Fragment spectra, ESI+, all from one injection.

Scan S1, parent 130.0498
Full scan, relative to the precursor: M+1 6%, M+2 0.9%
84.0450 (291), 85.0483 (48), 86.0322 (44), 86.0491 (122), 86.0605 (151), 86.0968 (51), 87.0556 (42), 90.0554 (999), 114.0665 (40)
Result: [M+H-H2O]+ of C5H9NO4; best candidate, uncertain: glutamic acid, NC(CCC(=O)O)C(=O)O. Another ion of the same compound would help confirm this. Retention 7.9 min. Energy setting: 35.
Peak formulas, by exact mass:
  84.0450 C4H6NO+
  86.0605 C4H8NO+

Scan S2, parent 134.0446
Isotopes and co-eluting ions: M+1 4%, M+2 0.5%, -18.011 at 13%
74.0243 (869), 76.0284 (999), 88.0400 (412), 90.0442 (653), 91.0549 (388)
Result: Composition C4H8NO4+; not identified further. A better scan would help confirm this. Much of the strong signal is not assigned to this ion. Retention 8.0 min. Energy setting: 35.

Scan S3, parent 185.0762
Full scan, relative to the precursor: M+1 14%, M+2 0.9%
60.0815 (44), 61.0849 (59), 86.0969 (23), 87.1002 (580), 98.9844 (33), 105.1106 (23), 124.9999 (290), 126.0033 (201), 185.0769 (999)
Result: Composition C5H15NO4P+; not identified further. The selected precursor is its M+1 isotope peak. Retention 8.0 min. Energy setting: 35.

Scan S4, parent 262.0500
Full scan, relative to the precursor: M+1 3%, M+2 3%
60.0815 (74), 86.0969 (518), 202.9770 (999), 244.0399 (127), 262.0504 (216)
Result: Precursor loses H2O to 244.0399, C3H9N to 202.9770. Low-mass fragments fit 86.0969 C5H12N+, 60.0815 C3H10N+. Formula candidates: C8H12N3O5S+ (92% of fragment height); C11H13NNaO3S+ (91% of fragment height). Retention 8.1 min. Energy setting: 35.

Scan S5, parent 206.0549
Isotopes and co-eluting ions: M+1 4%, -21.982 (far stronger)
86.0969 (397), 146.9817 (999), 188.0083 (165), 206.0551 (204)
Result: Likely Phosphocholine, C[N+](C)(C)CCOP(=O)([O-])O (C5H14NO4P, [M+Na]+). Retention 8.1 min. Energy setting: 35.
Peak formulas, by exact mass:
  86.0969 C5H12N+
  146.9817 C2H5NaO4P+
  206.0551 C5H14NNaO4P+ precursor
Candidates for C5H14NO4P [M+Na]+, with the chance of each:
  Phosphocholine, C[N+](C)(C)CCOP(=O)([O-])O, p=0.74
  none of these, p=0.26

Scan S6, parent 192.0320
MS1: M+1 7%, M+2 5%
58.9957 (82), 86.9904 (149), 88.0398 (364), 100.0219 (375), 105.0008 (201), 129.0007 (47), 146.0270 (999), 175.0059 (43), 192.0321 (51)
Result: [M+H]+ of C6H9NO4S; best candidate, uncertain: 2-methyl-1,3-thiazolidine-2,4-dicarboxylic acid, CC1(C(=O)O)NC(C(=O)O)CS1. Retention 8.3 min. Energy setting: 35.
Peak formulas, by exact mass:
  58.9957 C2H3S+
  86.9904 C3H3OS+
  88.0398 C3H6NO2+
  100.0219 C4H6NS+
  105.0008 C3H5O2S+
  129.0007 C5H5O2S+
  146.0270 C5H8NO2S+
  175.0059 C6H7O4S+
  192.0321 C6H10NO4S+ precursor
Candidates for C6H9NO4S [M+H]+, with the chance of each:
  2-methyl-1,3-thiazolidine-2,4-dicarboxylic acid, CC1(C(=O)O)NC(C(=O)O)CS1, p=0.50
  2-(carboxymethyl)-1,3-thiazolidine-4-carboxylic acid, O=C(O)CC1NC(C(=O)O)CS1, p=0.08
  2-methyl-1,3-thiazolidine-2,5-dicarboxylic acid, CC1(C(=O)O)NCC(C(=O)O)S1, p=0.05
  thiomorpholine-3,5-dicarboxylic acid, O=C(O)C1CSCC(C(=O)O)N1, p=0.04
  none of these, p=0.33

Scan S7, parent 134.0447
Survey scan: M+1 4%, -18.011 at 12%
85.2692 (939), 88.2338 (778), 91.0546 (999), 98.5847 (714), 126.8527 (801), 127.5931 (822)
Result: Composition C4H8NO4+; not identified further. A better scan would help confirm this. Much of the strong signal is not assigned to this ion. Retention 8.4 min. Energy setting: 35.

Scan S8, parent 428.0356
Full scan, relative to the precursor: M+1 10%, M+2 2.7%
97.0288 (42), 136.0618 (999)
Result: [M+H]+ of C10H15N5O10P2; best candidate, uncertain: Adenosine 5'-diphosphate, Nc1ncnc2c1ncn2C1OC(COP(=O)(O)OP(=O)(O)O)C(O)C1O. Class: Purine nucleotides. Retention 8.5 min. Energy setting: 35.
Peak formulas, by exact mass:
  97.0288 C5H5O2+
  136.0618 C5H6N5+
Candidates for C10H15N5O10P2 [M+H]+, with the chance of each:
  Adenosine 5'-diphosphate, Nc1ncnc2c1ncn2C1OC(COP(=O)(O)OP(=O)(O)O)C(O)C1O, p=0.69
  Adenosine 3',5'-diphosphate, Nc1ncnc2c1ncn2C1OC(COP(=O)(O)O)C(OP(=O)(O)O)C1O, p=0.05
  none of these, p=0.26

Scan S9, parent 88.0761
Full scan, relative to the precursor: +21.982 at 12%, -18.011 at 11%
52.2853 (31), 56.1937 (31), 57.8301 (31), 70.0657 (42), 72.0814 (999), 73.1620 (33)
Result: Composition C4H10NO+; not identified further. Retention 8.5 min. Energy setting: 35.

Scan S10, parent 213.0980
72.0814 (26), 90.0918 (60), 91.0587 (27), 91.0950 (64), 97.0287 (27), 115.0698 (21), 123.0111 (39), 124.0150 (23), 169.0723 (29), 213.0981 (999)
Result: Composition C7H18NO4S+; not identified further. The selected precursor is its M+1 isotope peak. Retention 8.6 min. Energy setting: 35.

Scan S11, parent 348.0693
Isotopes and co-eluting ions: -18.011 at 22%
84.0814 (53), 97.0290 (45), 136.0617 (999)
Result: [M+H]+ of C10H14N5O7P; best candidate, uncertain: adenosine 5'-monophosphate, Nc1ncnc2c1ncn2C1OC(COP(=O)(O)O)C(O)C1O. Retention 8.6 min. Energy setting: 35.
Peak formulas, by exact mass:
  84.0814 C5H10N+
  97.0290 C5H5O2+
  136.0617 C5H6N5+
Candidates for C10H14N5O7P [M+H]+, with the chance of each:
  adenosine 5'-monophosphate, Nc1ncnc2c1ncn2C1OC(COP(=O)(O)O)C(O)C1O, p=0.54
  none of these, p=0.46

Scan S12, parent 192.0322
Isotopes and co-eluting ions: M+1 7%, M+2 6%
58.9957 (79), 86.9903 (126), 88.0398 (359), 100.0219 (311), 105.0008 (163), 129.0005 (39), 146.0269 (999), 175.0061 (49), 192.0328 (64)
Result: [M+H]+ of C6H9NO4S; best candidate, uncertain: 2-methyl-1,3-thiazolidine-2,4-dicarboxylic acid, CC1(C(=O)O)NC(C(=O)O)CS1. Retention 8.6 min. Energy setting: 35.
Peak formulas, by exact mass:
  58.9957 C2H3S+
  86.9903 C3H3OS+
  88.0398 C3H6NO2+
  100.0219 C4H6NS+
  105.0008 C3H5O2S+
  146.0269 C5H8NO2S+
  175.0061 C6H7O4S+
  192.0328 C6H10NO4S+ precursor
Candidates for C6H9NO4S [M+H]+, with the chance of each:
  2-methyl-1,3-thiazolidine-2,4-dicarboxylic acid, CC1(C(=O)O)NC(C(=O)O)CS1, p=0.50
  2-(carboxymethyl)-1,3-thiazolidine-4-carboxylic acid, O=C(O)CC1NC(C(=O)O)CS1, p=0.08
  2-methyl-1,3-thiazolidine-2,5-dicarboxylic acid, CC1(C(=O)O)NCC(C(=O)O)S1, p=0.05
  thiomorpholine-3,5-dicarboxylic acid, O=C(O)C1CSCC(C(=O)O)N1, p=0.04
  none of these, p=0.33

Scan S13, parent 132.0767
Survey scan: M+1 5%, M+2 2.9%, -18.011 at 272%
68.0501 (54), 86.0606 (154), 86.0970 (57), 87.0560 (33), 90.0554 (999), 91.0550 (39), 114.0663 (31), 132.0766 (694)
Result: Likely Creatine, CN(CC(=O)O)C(=N)N (C4H9N3O2, [M+H]+). Class: Carboxylic acids and derivatives. Retention 8.8 min. Energy setting: 35.
Peak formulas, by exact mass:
  90.0554 C3H8NO2+
  132.0766 C4H10N3O2+ precursor
Candidates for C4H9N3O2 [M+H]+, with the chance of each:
  Creatine, CN(CC(=O)O)C(=N)N, p=0.88
  none of these, p=0.12

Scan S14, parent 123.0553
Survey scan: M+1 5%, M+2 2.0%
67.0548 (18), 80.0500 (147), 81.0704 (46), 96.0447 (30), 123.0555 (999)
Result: Tentatively Nicotinamide, NC(=O)c1cccnc1 or a related isomer (C6H6N2O, [M+H]+). Class: Pyridines and derivatives. Retention 8.8 min. Energy setting: 35.
Peak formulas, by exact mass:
  67.0548 C5H7+
  80.0500 C5H6N+
  96.0447 C5H6NO+
  123.0555 C6H7N2O+ precursor
Candidates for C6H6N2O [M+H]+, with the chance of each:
  Nicotinamide, NC(=O)c1cccnc1, p=0.39
  Isonicotinamide, NC(=O)c1ccncc1, p=0.08
  none of these, p=0.53

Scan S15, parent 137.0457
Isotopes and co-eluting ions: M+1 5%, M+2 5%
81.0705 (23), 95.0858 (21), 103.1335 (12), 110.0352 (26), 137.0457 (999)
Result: C5H5N4O+; most likely C5H4N4O as [M+H]+. No structure assigned. Retention 8.8 min. Energy setting: 35.

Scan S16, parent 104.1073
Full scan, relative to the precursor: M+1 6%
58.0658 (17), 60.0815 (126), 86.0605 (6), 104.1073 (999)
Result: Tentatively Choline, C[N+](C)(C)CCO or a related isomer (C5H14NO, [M]+). Retention 9.0 min. Energy setting: 35.
Peak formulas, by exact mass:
  58.0658 C3H8N+
  60.0815 C3H10N+
  104.1073 C5H14NO+ precursor
Candidates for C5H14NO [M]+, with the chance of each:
  Choline, C[N+](C)(C)CCO, p=0.47
  none of these, p=0.53

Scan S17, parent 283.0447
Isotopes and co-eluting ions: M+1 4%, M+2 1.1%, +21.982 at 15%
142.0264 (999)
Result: Composition C4H17N2O8P2+; not identified further. A better scan would help confirm this. Retention 9.0 min. Energy setting: 35.
Peak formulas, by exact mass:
  142.0264 C2H9NO4P+

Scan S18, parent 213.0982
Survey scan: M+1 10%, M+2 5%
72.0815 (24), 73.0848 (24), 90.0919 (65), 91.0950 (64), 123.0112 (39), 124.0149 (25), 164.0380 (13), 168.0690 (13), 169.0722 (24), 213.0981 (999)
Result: Composition C7H18NO4S+; not identified further. Class: Organic sulfonic acids and derivatives. The selected precursor is its M+1 isotope peak. Retention 9.1 min. Energy setting: 35.

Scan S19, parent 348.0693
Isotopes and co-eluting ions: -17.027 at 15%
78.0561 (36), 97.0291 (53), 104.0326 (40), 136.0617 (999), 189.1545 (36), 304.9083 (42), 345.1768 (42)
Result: [M+H]+ of C10H14N5O7P; best candidate, uncertain: adenosine 5'-monophosphate, Nc1ncnc2c1ncn2C1OC(COP(=O)(O)O)C(O)C1O. Retention 9.1 min. Energy setting: 35.
Peak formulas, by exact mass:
  97.0291 C5H5O2+
  136.0617 C5H6N5+
Candidates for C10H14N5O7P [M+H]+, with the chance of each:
  adenosine 5'-monophosphate, Nc1ncnc2c1ncn2C1OC(COP(=O)(O)O)C(O)C1O, p=0.55
  2'-Adenylic acid, Nc1ncnc2c1ncn2C1OC(CO)C(O)C1OP(=O)(O)O, p=0.03
  none of these, p=0.42

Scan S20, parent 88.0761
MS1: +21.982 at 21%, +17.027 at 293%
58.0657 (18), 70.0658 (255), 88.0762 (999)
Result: C4H10NO+; most likely C4H9NO as [M+H]+. No structure assigned. A better scan would help confirm this. Retention 9.2 min. Energy setting: 35.
Peak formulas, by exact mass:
  58.0657 C3H8N+
  70.0658 C4H8N+
  88.0762 C4H10NO+ precursor
Candidates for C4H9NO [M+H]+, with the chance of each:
  Dimethylacetamide, CC(=O)N(C)C, p=0.12
  1-hydroxy-2,2-dimethylaziridine, CC1(C)CN1O, p=0.05
  Isobutyramide, CC(C)C(N)=O, p=0.05
  none of these, p=0.78

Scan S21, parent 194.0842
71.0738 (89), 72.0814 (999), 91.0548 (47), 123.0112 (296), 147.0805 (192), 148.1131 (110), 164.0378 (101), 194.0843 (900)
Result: Ion formula probably C7H16NO3S+. Retention 9.2 min. Energy setting: 35.
Peak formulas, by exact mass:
  72.0814 C4H10N+
  91.0548 C7H7+
  123.0112 C3H7O3S+
  164.0378 C5H10NO3S+
  194.0843 C7H16NO3S+ precursor

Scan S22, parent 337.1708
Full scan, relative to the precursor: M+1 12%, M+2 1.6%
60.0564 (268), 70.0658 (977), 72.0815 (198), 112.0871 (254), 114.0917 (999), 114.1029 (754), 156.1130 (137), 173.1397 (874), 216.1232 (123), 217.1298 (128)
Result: Ion formula probably C12H25N4O7+. Retention 9.4 min. Energy setting: 35.
Peak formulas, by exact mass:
  70.0658 C4H8N+
  72.0815 C4H10N+
  112.0871 C5H10N3+
  114.0917 C6H12NO+
  114.1029 C5H12N3+
  156.1130 C7H14N3O+
  173.1397 C7H17N4O+
  216.1232 C10H18NO4+
  217.1298 C8H17N4O3+

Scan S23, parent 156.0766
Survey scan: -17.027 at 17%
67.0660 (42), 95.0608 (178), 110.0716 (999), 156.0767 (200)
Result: C6H10N3O2+; most likely C6H9N3O2 as [M+H]+. No structure assigned. Retention 9.4 min. Energy setting: 35.
Peak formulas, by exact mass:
  95.0608 C5H7N2+
  110.0716 C5H8N3+
  156.0767 C6H10N3O2+ precursor
Candidates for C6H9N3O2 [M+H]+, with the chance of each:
  histidine, NC(Cc1c[nH]cn1)C(=O)O, p=0.38
  3-Imidazolyl-alanine, NC(Cc1ncc[nH]1)C(=O)O, p=0.07
  Cc1ncc(N)n1CC(=O)O (in silico), p=0.04
  none of these, p=0.51

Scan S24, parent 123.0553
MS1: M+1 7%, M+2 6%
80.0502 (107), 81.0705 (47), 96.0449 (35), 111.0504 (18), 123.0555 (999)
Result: Tentatively Nicotinamide, NC(=O)c1cccnc1 or a related isomer (C6H6N2O, [M+H]+). Retention 9.5 min. Energy setting: 35.
Peak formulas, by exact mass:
  80.0502 C5H6N+
  96.0449 C5H6NO+
  123.0555 C6H7N2O+ precursor
Candidates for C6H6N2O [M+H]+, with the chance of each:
  Nicotinamide, NC(=O)c1cccnc1, p=0.49
  Isonicotinamide, NC(=O)c1ccncc1, p=0.15
  none of these, p=0.36

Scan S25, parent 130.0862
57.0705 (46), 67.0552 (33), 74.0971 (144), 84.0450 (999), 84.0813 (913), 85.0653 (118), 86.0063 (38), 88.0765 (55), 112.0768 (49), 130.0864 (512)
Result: C6H12NO2+; most likely C6H11NO2 as [M+H]+. No structure assigned. The spectrum may be mixed. Retention 9.6 min. Energy setting: 35.
Peak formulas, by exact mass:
  57.0705 C4H9+
  74.0971 C4H12N+
  84.0450 C4H6NO+
  84.0813 C5H10N+
  85.0653 C5H9O+
  88.0765 C4H10NO+
  130.0864 C6H12NO2+ precursor
Candidates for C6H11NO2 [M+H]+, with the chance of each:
  Pipecolic acid, O=C(O)C1CCCCN1, p=0.26
  cycloleucine, NC1(C(=O)O)CCCC1, p=0.08
  N-Methyl-L-proline, CN1CCCC1C(=O)O, p=0.03
  none of these, p=0.63

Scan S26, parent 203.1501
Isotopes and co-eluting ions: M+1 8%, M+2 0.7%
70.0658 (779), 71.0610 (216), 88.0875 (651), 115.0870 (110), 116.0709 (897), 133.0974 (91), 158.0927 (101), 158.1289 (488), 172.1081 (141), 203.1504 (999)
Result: Tentatively Symmetric dimethylarginine, CN=C(NC)NCCCC(N)C(=O)O or a related isomer (C8H18N4O2, [M+H]+). Retention 9.9 min. Energy setting: 35.
Peak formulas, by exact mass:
  70.0658 C4H8N+
  71.0610 C3H7N2+
  88.0875 C3H10N3+
  115.0870 C5H11N2O+
  116.0709 C5H10NO2+
  133.0974 C5H13N2O2+
  158.0927 C6H12N3O2+
  158.1289 C7H16N3O+
  172.1081 C7H14N3O2+
  203.1504 C8H19N4O2+ precursor
Candidates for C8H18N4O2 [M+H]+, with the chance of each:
  Symmetric dimethylarginine, CN=C(NC)NCCCC(N)C(=O)O, p=0.26
  N,N-dimethylarginine, [H]N=C(NCCCC(N)C(=O)O)N(C)C, p=0.12
  none of these, p=0.62

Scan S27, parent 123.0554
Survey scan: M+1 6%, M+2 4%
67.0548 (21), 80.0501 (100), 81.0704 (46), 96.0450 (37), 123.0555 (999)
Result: Tentatively Nicotinamide, NC(=O)c1cccnc1 or a related isomer (C6H6N2O, [M+H]+). Retention 9.9 min. Energy setting: 35.
Peak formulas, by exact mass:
  67.0548 C5H7+
  80.0501 C5H6N+
  96.0450 C5H6NO+
  123.0555 C6H7N2O+ precursor
Candidates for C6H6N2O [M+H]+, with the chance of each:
  Nicotinamide, NC(=O)c1cccnc1, p=0.39
  Isonicotinamide, NC(=O)c1ccncc1, p=0.08
  none of these, p=0.53

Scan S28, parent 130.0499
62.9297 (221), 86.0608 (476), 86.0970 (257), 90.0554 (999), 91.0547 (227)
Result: Ion formula probably C5H8NO3+. The spectrum may be mixed. Retention 10.0 min. Energy setting: 35.
Peak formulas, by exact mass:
  86.0608 C4H8NO+

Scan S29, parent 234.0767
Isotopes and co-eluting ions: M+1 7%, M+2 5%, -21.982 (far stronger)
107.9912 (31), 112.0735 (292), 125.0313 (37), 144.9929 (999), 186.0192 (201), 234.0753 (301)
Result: [M+Na]+ of C7H17NO4S; best candidate, uncertain: C[N+](C)(CCO)CCCS(=O)(=O)[O-]. Class: Organic sulfonic acids and derivatives. Retention 10.0 min. Energy setting: 35.
Peak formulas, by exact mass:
  112.0735 C4H11NNaO+
  144.9929 C3H6NaO3S+
  234.0753 C7H17NNaO4S+ precursor
Candidates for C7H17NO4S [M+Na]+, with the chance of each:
  C[N+](C)(CCO)CCCS(=O)(=O)[O-], p=0.52
  none of these, p=0.48

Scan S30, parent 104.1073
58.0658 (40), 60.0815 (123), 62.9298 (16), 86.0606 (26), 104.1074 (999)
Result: Tentatively Choline, C[N+](C)(C)CCO or a related isomer (C5H14NO, [M]+). The spectrum may be mixed. Retention 10.1 min. Energy setting: 35.
Peak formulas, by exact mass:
  58.0658 C3H8N+
  60.0815 C3H10N+
  104.1074 C5H14NO+ precursor
Candidates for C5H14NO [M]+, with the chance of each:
  Choline, C[N+](C)(C)CCO, p=0.37
  none of these, p=0.63

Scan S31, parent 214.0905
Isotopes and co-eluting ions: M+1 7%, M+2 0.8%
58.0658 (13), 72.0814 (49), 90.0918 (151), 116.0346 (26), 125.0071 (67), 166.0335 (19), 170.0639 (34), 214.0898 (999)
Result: Ion formula probably C7H18NO4S+. The selected precursor is its M+2 isotope peak. Retention 10.2 min. Energy setting: 35.

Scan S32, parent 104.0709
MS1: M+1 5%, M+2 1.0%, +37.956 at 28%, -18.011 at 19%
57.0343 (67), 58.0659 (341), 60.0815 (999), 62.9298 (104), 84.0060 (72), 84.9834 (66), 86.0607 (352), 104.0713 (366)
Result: Likely 3-aminoisobutanoic acid, CC(CN)C(=O)O or a close isomer (C4H9NO2, [M+H]+). Retention 10.2 min. Energy setting: 35.
Peak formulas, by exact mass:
  57.0343 C3H5O+
  58.0659 C3H8N+
  60.0815 C3H10N+
  86.0607 C4H8NO+
  104.0713 C4H10NO2+ precursor
Candidates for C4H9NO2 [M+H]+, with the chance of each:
  3-aminoisobutanoic acid, CC(CN)C(=O)O, p=0.46
  none of these, p=0.54

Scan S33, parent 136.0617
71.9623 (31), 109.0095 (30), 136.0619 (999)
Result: Ion formula probably C5H6N5+. Possibly formed in the source. The spectrum may be mixed. Retention 10.3 min. Energy setting: 35.

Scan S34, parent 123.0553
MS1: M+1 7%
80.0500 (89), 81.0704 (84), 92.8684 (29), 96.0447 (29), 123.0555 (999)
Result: Ion formula probably C6H7N2O+. Retention 10.3 min. Energy setting: 35.
Peak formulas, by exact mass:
  80.0500 C5H6N+
  96.0447 C5H6NO+
  123.0555 C6H7N2O+ precursor
Candidates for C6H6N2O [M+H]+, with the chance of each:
  Nicotinamide, NC(=O)c1cccnc1, p=0.09
  Isonicotinamide, NC(=O)c1ccncc1, p=0.09
  none of these, p=0.82

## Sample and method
Species: Mus musculus
Instrument: Thermo Q Exactive Orbitrap
Study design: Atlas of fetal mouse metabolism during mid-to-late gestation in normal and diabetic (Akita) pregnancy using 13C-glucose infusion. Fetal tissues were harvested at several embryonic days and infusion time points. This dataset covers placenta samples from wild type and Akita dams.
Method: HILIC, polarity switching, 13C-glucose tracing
Material: placenta
Genotype: wild type
Run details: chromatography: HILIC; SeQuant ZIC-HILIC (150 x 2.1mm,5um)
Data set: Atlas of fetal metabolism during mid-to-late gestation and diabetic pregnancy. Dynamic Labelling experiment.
